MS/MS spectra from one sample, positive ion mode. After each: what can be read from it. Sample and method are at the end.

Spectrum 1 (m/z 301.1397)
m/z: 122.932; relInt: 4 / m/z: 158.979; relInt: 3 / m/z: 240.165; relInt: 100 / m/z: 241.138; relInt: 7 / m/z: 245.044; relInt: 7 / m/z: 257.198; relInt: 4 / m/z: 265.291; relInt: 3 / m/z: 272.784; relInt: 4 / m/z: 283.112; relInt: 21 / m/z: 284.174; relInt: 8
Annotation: Tentative composition C16H22NaO4+. A better scan would help confirm this. Much of the strong signal is not assigned to this ion. RT 8.6 min.

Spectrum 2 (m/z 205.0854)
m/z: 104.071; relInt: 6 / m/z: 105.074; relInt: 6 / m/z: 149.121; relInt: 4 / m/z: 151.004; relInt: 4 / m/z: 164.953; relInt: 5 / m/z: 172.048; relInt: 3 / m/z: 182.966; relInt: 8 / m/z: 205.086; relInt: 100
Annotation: Tentative composition C12H13O3+. A better scan would help confirm this. RT 9.8 min.

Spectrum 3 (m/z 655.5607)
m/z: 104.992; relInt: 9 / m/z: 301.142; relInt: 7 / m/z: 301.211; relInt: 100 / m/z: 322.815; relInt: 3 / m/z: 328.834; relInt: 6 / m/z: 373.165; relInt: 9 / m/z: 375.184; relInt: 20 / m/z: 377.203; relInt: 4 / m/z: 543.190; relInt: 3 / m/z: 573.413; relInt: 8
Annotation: Formula candidates: C38H75N2O6+, score 0.15. RT 8.6 min.

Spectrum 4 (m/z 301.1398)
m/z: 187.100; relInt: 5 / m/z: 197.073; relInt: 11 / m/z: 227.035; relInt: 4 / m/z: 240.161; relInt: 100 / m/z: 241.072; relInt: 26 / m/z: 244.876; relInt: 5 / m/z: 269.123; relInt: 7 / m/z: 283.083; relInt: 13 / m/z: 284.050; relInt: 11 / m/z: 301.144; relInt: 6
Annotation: Composition C16H22NaO4+; not identified further. This ion alone may not settle the call. Much of the strong signal is not assigned to this ion. RT 9.6 min.

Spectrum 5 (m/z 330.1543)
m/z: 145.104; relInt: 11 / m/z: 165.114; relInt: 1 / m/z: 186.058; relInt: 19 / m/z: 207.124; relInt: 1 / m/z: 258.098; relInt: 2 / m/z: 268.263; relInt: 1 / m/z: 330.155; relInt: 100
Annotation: Formula candidates: C16H28NO2S2+, score 0.35. RT 8.6 min.

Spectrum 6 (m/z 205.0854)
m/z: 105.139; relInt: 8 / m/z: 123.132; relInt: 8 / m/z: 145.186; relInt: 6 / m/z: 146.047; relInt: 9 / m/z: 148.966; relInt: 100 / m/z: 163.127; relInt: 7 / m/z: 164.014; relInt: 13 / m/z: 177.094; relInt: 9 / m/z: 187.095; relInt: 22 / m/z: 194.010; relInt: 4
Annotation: Tentative composition C12H13O3+. A better scan would help confirm this. Much of the strong signal is not assigned to this ion. RT 9.7 min.

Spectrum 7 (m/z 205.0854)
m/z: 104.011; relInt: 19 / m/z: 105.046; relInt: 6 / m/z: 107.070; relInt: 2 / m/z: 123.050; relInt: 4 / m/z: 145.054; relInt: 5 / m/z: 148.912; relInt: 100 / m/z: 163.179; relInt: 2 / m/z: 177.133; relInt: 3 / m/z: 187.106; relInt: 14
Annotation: Tentative composition C12H13O3+. A better scan would help confirm this. Much of the strong signal is not assigned to this ion. RT 8.7 min.

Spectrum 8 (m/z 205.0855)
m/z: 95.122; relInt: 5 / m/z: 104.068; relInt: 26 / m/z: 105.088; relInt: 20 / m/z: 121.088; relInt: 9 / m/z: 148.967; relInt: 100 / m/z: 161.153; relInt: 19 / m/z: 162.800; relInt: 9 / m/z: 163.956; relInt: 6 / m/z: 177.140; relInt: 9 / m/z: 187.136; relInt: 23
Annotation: Tentative composition C12H13O3+. A better scan would help confirm this. Much of the strong signal is not assigned to this ion. RT 8.5 min.

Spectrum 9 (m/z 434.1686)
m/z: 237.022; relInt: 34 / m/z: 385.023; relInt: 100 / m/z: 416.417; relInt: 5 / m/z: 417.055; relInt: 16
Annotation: Tentative composition C22H26F2N3O2S+. A better scan would help confirm this. Much of the strong signal is not assigned to this ion. RT 10.0 min.

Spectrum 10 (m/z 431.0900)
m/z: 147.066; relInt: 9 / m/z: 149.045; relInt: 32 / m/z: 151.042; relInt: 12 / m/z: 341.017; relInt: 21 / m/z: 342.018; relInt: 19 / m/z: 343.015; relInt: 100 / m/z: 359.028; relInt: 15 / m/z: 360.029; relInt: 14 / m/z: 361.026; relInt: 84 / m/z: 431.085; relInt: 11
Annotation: Likely inorganic or metal-containing ion. A better scan would help confirm this. (p = 0.78). RT 9.4 min.

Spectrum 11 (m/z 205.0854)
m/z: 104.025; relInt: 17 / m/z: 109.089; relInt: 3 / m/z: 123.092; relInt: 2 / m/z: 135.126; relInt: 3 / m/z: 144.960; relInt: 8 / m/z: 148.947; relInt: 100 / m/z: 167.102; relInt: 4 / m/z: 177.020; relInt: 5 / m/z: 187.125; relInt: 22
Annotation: Tentative composition C12H13O3+. Much of the strong signal is not assigned to this ion. RT 9.8 min.

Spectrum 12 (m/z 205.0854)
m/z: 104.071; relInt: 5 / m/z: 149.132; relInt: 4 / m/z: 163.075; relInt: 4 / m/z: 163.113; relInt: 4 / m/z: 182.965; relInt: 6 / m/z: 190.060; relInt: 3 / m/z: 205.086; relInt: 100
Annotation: Tentative composition C12H13O3+. A better scan would help confirm this. RT 9.6 min.

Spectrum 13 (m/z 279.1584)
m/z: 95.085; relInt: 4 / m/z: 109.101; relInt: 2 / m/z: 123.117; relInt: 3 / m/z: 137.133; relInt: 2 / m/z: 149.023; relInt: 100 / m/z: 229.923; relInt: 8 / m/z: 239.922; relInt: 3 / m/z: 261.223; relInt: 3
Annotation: [M+H]+ of C16H22O4; a weak lead is Dibutyl phthalate, CCCCOC(=O)c1ccccc1C(=O)OCCCC or something close to it. Likely class: Benzene and substituted derivatives. (p = 0.51). RT 9.1 min.
Fragment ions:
- 95.085 = C7H11+
- 149.023 = C8H5O3+
Ranked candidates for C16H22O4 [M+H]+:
- Dibutyl phthalate, CCCCOC(=O)c1ccccc1C(=O)OCCCC, p=0.51
- Diisobutyl phthalate, CC(C)COC(=O)c1ccccc1C(=O)OCC(C)C, p=0.07
- MEHP, CCCCC(CC)COC(=O)c1ccccc1C(=O)O, p=0.05
- something else, p=0.37

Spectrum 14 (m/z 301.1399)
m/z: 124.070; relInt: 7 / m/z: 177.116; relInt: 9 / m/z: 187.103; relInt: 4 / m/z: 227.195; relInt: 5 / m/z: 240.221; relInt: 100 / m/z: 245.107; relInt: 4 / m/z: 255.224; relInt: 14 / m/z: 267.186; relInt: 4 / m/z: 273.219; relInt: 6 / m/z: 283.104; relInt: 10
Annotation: Composition C16H22NaO4+; not identified further. This ion alone may not settle the call. Much of the strong signal is not assigned to this ion. RT 9.8 min.

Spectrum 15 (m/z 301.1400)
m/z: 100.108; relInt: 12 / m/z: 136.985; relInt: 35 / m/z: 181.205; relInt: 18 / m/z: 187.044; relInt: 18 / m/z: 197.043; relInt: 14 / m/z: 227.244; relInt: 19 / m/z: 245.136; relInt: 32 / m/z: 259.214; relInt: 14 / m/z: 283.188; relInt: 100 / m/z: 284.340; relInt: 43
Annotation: Tentative composition C16H22NaO4+. A better scan would help confirm this. Much of the strong signal is not assigned to this ion. RT 8.8 min.

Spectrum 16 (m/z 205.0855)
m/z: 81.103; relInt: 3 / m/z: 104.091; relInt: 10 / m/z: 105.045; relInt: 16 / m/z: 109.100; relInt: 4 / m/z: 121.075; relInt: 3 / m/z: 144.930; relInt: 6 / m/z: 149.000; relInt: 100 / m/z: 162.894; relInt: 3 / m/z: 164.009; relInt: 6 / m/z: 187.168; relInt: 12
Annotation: Tentative composition C12H13O3+. A better scan would help confirm this. Much of the strong signal is not assigned to this ion. RT 9.3 min.

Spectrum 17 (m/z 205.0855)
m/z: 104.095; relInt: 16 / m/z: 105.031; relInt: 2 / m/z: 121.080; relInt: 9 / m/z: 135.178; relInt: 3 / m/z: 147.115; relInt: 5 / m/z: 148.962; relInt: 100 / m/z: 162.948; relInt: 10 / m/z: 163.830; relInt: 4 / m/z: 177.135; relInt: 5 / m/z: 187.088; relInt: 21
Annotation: Tentative composition C12H13O3+. A better scan would help confirm this. Much of the strong signal is not assigned to this ion. RT 8.9 min.

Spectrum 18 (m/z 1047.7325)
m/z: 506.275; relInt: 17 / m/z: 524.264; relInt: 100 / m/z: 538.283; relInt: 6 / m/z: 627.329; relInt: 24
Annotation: Composition C52H109N2O14P2+; not identified further. This ion alone may not settle the call. Much of the strong signal is not assigned to this ion. RT 9.1 min.

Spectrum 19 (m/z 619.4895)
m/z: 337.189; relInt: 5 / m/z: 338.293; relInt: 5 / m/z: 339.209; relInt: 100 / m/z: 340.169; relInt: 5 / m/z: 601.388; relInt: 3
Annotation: Tentative composition C36H68NaO6+. A better scan would help confirm this. RT 8.6 min.

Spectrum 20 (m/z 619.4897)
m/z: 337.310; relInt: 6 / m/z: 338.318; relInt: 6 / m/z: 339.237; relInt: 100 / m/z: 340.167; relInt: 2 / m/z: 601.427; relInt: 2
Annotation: Tentative composition C36H68NaO6+. A better scan would help confirm this. Much of the strong signal is not assigned to this ion. RT 9.0 min.

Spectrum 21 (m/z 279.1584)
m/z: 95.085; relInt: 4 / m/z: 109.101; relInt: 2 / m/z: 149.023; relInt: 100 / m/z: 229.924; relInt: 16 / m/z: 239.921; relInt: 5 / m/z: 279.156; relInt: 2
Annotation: Ion C16H23O4+, likely [M+H]+ of C16H22O4; structure open. (p = 0.91). RT 9.8 min.
Fragment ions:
- 149.023 = C8H5O3+
- 279.156 = precursor
Ranked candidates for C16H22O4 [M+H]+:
- Dibutyl phthalate, CCCCOC(=O)c1ccccc1C(=O)OCCCC, p=0.30
- Diisobutyl phthalate, CC(C)COC(=O)c1ccccc1C(=O)OCC(C)C, p=0.08
- MEHP, CCCCC(CC)COC(=O)c1ccccc1C(=O)O, p=0.05
- Octyl hydrogen phthalate, CCCCCCCCOC(=O)c1ccccc1C(=O)O, p=0.05
- something else, p=0.52

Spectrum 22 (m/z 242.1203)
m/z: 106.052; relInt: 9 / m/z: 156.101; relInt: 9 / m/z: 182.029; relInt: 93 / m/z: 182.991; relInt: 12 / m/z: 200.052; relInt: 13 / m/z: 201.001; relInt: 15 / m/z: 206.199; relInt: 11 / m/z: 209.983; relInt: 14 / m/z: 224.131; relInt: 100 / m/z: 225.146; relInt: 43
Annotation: Tentative composition C12H20NO2S+. A better scan would help confirm this. Much of the strong signal is not assigned to this ion. RT 9.5 min.

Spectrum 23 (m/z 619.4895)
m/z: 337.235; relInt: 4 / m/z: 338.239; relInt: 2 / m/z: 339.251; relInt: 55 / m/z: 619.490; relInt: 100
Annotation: Tentative composition C36H68NaO6+. (p = 0.61). RT 8.5 min.
Fragment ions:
- 337.235 = C18H34NaO4+
- 339.251 = C18H36NaO4+
- 619.490 = precursor

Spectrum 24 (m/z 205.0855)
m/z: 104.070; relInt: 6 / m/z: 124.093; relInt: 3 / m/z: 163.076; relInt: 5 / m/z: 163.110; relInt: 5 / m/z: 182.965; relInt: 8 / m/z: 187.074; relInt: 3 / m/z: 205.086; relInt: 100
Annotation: Tentative composition C12H13O3+. RT 9.4 min.

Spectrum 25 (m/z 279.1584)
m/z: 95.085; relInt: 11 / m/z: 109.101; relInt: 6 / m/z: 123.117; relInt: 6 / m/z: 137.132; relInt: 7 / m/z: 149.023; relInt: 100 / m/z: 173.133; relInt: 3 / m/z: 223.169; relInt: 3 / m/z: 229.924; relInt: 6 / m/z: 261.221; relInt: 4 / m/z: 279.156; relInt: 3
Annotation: Ion C16H23O4+, likely [M+H]+ of C16H22O4; structure open. Likely class: Benzene and substituted derivatives. (p = 0.95). RT 8.6 min.
Fragment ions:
- 95.085 = C7H11+
- 109.101 = C8H13+
- 123.117 = C9H15+
- 137.132 = C10H17+
- 149.023 = C8H5O3+
- 279.156 = precursor
Ranked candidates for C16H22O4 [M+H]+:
- Dibutyl phthalate, CCCCOC(=O)c1ccccc1C(=O)OCCCC, p=0.30
- Diisobutyl phthalate, CC(C)COC(=O)c1ccccc1C(=O)OCC(C)C, p=0.07
- MEHP, CCCCC(CC)COC(=O)c1ccccc1C(=O)O, p=0.05
- something else, p=0.58

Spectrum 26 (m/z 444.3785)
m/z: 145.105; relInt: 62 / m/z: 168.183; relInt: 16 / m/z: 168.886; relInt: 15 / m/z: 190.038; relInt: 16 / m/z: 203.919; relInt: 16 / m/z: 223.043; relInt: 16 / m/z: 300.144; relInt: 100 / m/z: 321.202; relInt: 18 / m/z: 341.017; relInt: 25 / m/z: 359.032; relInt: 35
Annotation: Likely siloxane background ion. A better scan would help confirm this. (p = 0.93). RT 9.8 min.

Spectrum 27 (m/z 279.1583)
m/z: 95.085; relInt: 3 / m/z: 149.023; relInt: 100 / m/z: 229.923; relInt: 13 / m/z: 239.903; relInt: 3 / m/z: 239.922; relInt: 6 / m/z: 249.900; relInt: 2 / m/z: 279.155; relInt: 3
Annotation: Ion C16H23O4+, likely [M+H]+ of C16H22O4; structure open. Likely class: Benzene and substituted derivatives. (p = 0.92). RT 9.6 min.
Fragment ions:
- 149.023 = C8H5O3+
Ranked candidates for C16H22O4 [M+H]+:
- Dibutyl phthalate, CCCCOC(=O)c1ccccc1C(=O)OCCCC, p=0.30
- Diisobutyl phthalate, CC(C)COC(=O)c1ccccc1C(=O)OCC(C)C, p=0.08
- MEHP, CCCCC(CC)COC(=O)c1ccccc1C(=O)O, p=0.05
- Octyl hydrogen phthalate, CCCCCCCCOC(=O)c1ccccc1C(=O)O, p=0.05
- something else, p=0.52

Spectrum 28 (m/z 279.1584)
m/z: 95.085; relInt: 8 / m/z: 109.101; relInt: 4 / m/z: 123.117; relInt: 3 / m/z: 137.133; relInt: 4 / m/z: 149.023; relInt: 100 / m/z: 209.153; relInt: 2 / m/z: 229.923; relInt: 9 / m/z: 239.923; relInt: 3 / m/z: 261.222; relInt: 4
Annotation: [M+H]+ of C16H22O4; a weak lead is Dibutyl phthalate, CCCCOC(=O)c1ccccc1C(=O)OCCCC or something close to it. (p = 0.51). RT 8.8 min.
Fragment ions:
- 95.085 = C7H11+
- 109.101 = C8H13+
- 149.023 = C8H5O3+
Ranked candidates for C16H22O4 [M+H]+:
- Dibutyl phthalate, CCCCOC(=O)c1ccccc1C(=O)OCCCC, p=0.51
- Diisobutyl phthalate, CC(C)COC(=O)c1ccccc1C(=O)OCC(C)C, p=0.07
- MEHP, CCCCC(CC)COC(=O)c1ccccc1C(=O)O, p=0.05
- something else, p=0.37

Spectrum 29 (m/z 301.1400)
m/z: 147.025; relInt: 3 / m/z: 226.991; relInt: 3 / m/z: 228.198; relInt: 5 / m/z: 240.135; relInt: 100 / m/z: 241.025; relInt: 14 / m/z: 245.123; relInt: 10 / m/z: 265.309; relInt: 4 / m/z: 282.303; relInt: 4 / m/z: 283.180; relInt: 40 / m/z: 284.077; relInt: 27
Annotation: Tentative composition C16H22NaO4+. A better scan would help confirm this. (p = 0.80). RT 8.9 min.
Fragment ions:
- 240.135 = C13H20O4+•
Ranked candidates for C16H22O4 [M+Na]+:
- Dibutyl phthalate, CCCCOC(=O)c1ccccc1C(=O)OCCCC, p=0.33
- something else, p=0.67

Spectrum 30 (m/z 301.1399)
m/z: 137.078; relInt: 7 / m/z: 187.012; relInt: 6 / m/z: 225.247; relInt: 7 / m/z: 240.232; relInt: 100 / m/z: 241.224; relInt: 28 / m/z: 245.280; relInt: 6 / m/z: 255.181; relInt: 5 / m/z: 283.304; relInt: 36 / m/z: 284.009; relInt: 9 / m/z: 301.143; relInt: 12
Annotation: Composition C16H22NaO4+; not identified further. This ion alone may not settle the call. Much of the strong signal is not assigned to this ion. RT 9.4 min.

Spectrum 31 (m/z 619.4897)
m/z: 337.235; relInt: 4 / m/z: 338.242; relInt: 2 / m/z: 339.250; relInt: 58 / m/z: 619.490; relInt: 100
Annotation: Tentative composition C36H68NaO6+. A better scan would help confirm this. (p = 0.88). RT 9.0 min.
Fragment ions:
- 337.235 = C18H34NaO4+
- 339.250 = C18H36NaO4+
- 619.490 = precursor

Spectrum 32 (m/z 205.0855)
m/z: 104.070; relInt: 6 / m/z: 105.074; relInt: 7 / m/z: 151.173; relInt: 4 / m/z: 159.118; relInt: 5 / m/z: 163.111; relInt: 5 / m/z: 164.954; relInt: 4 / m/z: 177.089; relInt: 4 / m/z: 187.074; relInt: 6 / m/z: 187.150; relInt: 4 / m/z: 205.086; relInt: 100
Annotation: Composition C12H13O3+; not identified further. A better scan would help confirm this. RT 9.2 min.

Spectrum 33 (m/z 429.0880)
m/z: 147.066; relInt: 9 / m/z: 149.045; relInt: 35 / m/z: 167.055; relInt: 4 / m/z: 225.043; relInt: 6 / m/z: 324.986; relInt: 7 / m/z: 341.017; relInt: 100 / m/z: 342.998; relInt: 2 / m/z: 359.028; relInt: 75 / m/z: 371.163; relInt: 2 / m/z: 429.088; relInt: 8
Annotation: Likely siloxane background ion. (p = 0.95). RT 9.5 min.

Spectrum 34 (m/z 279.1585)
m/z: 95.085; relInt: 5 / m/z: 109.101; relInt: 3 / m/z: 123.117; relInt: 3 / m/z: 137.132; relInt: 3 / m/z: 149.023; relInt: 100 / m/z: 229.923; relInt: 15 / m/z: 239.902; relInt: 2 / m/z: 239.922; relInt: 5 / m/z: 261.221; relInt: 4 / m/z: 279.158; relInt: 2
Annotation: [M+H]+ of C16H22O4; a weak lead is Dibutyl phthalate, CCCCOC(=O)c1ccccc1C(=O)OCCCC or something close to it. Likely class: Benzene and substituted derivatives. (p = 0.50). RT 9.3 min.
Fragment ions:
- 95.085 = C7H11+
- 149.023 = C8H5O3+
- 279.158 = precursor
Ranked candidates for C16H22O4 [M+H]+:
- Dibutyl phthalate, CCCCOC(=O)c1ccccc1C(=O)OCCCC, p=0.50
- Diisobutyl phthalate, CC(C)COC(=O)c1ccccc1C(=O)OCC(C)C, p=0.07
- MEHP, CCCCC(CC)COC(=O)c1ccccc1C(=O)O, p=0.05
- something else, p=0.38

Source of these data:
Source: Homo sapiens
MS platform: LTQ Velos ETD
This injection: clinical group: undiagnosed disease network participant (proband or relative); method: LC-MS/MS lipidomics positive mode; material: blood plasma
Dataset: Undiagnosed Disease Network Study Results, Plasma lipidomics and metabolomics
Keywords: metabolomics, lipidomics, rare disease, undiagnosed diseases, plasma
